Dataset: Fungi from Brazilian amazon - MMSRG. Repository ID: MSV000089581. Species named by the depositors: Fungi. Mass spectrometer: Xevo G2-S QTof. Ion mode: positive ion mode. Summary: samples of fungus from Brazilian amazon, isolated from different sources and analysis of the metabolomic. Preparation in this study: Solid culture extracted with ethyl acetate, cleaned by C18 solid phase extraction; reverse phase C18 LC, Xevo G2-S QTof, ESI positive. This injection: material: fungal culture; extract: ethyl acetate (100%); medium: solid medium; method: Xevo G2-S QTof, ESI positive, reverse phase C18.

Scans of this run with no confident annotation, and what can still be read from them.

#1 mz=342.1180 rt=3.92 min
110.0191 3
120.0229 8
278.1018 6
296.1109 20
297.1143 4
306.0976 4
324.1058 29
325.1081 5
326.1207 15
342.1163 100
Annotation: Ion formula probably C15H20NO8+. A better scan would help confirm this. Estimated probability 0.66.
Peak assignments: 278.1018: C14H16NO5+; 296.1109: C14H18NO6+; 306.0976: C15H16NO6+; 324.1058: C15H18NO7+; 342.1163: C15H20NO8+ precursor

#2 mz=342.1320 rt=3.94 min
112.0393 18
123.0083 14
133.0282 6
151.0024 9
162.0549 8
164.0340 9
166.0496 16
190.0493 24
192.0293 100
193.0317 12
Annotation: Likely calcium adduct ion: CaC13H24N3O5+. Estimated probability 0.52.

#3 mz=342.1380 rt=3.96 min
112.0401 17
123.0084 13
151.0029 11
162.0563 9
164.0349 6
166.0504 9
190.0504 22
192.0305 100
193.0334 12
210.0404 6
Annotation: Likely calcium adduct ion: CaC13H24N3O5+. Estimated probability 0.52.

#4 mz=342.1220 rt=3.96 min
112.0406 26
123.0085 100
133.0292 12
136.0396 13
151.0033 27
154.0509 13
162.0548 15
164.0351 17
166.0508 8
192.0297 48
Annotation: Likely calcium adduct ion: CaC14H24NO6+. Estimated probability 0.54.

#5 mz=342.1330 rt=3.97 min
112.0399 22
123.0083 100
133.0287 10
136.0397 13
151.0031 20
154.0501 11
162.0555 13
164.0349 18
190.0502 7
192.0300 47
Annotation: Likely calcium adduct ion: CaC13H24N3O5+. Estimated probability 0.52.

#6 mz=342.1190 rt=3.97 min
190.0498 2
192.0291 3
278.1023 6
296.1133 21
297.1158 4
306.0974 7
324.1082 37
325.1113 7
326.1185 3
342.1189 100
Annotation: Ion formula probably C15H20NO8+. Estimated probability 0.71.
Peak assignments: 190.0498: C10H8NO3+; 192.0291: C9H6NO4+; 278.1023: C14H16NO5+; 296.1133: C14H18NO6+; 306.0974: C15H16NO6+; 324.1082: C15H18NO7+; 342.1189: C15H20NO8+ precursor

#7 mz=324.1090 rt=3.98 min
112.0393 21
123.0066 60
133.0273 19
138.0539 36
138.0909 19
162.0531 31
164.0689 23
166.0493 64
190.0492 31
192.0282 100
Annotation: Ion formula probably C15H18NO7+. Another ion of the same compound would help confirm this. Estimated probability 0.62.
Peak assignments: 112.0393: C5H6NO2+; 133.0273: C8H5O2+; 138.0539: C7H8NO2+; 138.0909: C8H12NO+; 162.0531: C9H8NO2+; 164.0689: C9H10NO2+; 166.0493: C8H8NO3+; 190.0492: C10H8NO3+; 192.0282: C9H6NO4+

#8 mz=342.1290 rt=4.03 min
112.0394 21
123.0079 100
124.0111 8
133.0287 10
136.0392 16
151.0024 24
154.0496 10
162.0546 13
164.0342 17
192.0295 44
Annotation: Likely calcium adduct ion: CaC13H24N3O5+. Estimated probability 0.52.

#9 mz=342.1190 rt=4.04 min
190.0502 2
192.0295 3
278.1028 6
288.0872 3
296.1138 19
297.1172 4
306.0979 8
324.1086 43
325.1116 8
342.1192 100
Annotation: Ion formula probably C15H20NO8+. A better scan would help confirm this. Estimated probability 0.70.
Peak assignments: 190.0502: C10H8NO3+; 192.0295: C9H6NO4+; 278.1028: C14H16NO5+; 288.0872: C15H14NO5+; 296.1138: C14H18NO6+; 306.0979: C15H16NO6+; 324.1086: C15H18NO7+; 342.1192: C15H20NO8+ precursor

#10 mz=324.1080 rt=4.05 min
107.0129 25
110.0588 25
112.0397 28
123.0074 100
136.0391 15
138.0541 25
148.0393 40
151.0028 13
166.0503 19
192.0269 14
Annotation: Ion formula probably C15H18NO7+. Estimated probability 0.59.
Peak assignments: 110.0588: C6H8NO+; 112.0397: C5H6NO2+; 136.0391: C7H6NO2+; 138.0541: C7H8NO2+; 148.0393: C8H6NO2+; 166.0503: C8H8NO3+; 192.0269: C9H6NO4+

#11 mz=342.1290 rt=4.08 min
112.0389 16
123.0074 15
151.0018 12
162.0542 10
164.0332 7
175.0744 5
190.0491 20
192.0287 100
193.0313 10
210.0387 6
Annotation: Likely calcium adduct ion: CaC13H24N3O5+. Estimated probability 0.52.

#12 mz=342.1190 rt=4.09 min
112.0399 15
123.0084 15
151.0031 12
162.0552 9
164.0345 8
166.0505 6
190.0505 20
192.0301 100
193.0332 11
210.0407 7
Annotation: Likely calcium adduct ion: CaC14H24NO6+. Estimated probability 0.54.

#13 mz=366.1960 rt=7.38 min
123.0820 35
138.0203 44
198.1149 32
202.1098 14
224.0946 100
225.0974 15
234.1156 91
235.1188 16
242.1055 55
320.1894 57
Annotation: Ion formula C19H28NO6+; adduct and structure open. Much of the strong signal is not assigned to this ion.

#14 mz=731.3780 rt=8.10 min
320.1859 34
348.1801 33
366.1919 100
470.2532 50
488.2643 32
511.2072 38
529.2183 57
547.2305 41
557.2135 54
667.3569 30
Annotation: Ion formula probably C38H55N2O12+. Another ion of the same compound would help confirm this. Estimated probability 0.80.
Peak assignments: 320.1859: C18H26NO4+; 348.1801: C19H26NO5+; 366.1919: C19H28NO6+; 511.2072: C27H31N2O8+; 529.2183: C27H33N2O9+; 547.2305: C27H35N2O10+; 557.2135: C28H33N2O10+; 667.3569: C37H51N2O9+

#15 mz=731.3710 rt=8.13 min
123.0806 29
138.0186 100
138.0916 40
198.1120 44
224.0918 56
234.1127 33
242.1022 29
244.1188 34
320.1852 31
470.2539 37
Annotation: Ion formula probably C38H55N2O12+. Another ion of the same compound would help confirm this. Estimated probability 0.59.
Peak assignments: 123.0806: C8H11O+; 138.0186: C6H4NO3+; 138.0916: C8H12NO+; 198.1120: C10H16NO3+; 224.0918: C11H14NO4+; 234.1127: C13H16NO3+; 242.1022: C11H16NO5+; 244.1188: C11H18NO5+; 320.1852: C18H26NO4+
